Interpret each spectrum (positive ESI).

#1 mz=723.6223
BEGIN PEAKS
59.0634 <6>
74.0981 <14>
264.2695 <12> (C18H34N+)
614.6261 <6> (C42H80NO+)
632.6365 <61> (C42H82NO2+ (CHNO4 lost))
650.6414 <23>
663.4544 <5>
663.5289 <2>
706.5020 <23>
723.6212 <100> (C43H83N2O6+ (precursor))
END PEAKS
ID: Tentative composition C43H83N2O6+. Another ion of the same compound would help confirm this. Estimated probability 0.74. RT 8.8 min.

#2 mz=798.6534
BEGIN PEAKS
161.1304 <2>
184.0748 <2> (C12H10NO+)
391.2818 <3> (C24H39O4+)
499.3765 <3> (C32H51O4+)
501.3934 <9> (C32H53O4+)
525.3935 <13> (C34H53O4+)
527.4095 <5> (C34H55O4+)
575.5036 <43> (C37H67O4+)
577.5219 <2>
798.6583 <100> (C50H88NO6+ (precursor))
END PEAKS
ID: Tentative composition C50H88NO6+. RT 9.3 min.

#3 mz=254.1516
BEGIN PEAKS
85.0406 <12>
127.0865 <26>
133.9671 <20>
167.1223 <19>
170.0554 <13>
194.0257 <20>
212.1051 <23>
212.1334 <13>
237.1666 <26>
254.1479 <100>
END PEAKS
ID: Precursor loses C3H6 to 212.1051. Fragments with one fitting formula: 85.0406 C3H5N2O+. No formula scored well. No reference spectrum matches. RT 11.3 min.

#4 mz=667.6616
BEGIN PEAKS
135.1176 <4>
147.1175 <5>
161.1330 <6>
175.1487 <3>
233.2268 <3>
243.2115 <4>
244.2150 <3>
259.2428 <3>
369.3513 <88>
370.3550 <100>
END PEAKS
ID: Fragments with one fitting formula: 161.1330 C12H17+, 147.1175 C11H15+. No formula scored well. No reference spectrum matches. RT 10.6 min.

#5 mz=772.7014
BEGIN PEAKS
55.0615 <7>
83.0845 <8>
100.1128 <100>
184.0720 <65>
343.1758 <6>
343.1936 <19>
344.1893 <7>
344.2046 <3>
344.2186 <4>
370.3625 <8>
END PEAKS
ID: Fragments with one fitting formula: 100.1128 C6H14N+, 83.0845 C6H11+. No formula scored well. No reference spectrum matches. RT 10.5 min.

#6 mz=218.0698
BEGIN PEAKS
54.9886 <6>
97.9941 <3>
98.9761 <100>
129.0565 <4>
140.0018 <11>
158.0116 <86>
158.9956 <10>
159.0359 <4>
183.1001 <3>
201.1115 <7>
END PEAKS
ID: Probably not a sample metabolite as such: calcium adduct ion, CaC7H16NO4+. Estimated probability 0.62. RT 11.1 min.

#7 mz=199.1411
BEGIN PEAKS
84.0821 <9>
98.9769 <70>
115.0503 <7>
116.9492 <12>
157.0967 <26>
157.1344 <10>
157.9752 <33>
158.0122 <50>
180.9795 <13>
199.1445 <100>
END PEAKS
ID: No formula scored well. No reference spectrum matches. RT 10.9 min.

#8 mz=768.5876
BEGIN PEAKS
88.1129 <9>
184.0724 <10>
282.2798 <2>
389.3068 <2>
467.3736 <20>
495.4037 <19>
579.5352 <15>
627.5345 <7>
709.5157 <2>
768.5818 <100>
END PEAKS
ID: Precursor loses C3H9N to 709.5157. Fragments with one fitting formula: 88.1129 C5H14N+. No formula scored well. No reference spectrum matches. RT 8.7 min.

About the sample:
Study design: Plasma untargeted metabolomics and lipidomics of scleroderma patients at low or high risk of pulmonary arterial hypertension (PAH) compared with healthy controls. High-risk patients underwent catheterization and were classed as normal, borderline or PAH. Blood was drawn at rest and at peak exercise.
Sample metadata: method: reversed-phase LC-MS, positive mode, QTOF; run type: pooled QC
Project: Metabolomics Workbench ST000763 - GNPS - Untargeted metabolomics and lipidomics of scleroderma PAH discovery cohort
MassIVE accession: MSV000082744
